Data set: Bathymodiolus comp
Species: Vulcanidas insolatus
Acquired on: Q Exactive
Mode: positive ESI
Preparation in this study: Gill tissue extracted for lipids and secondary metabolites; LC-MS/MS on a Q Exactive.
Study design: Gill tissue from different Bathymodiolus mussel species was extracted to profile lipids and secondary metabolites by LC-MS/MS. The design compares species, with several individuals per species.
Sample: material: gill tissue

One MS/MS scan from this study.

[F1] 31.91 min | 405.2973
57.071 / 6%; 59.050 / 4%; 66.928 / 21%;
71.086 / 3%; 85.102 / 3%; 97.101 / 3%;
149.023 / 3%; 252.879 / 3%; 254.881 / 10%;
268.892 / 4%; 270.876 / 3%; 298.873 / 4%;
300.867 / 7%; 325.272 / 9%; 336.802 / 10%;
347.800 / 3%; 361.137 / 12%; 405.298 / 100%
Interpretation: Ion formula C23H42NaO4+; adduct and structure open. This ion alone may not settle the call.
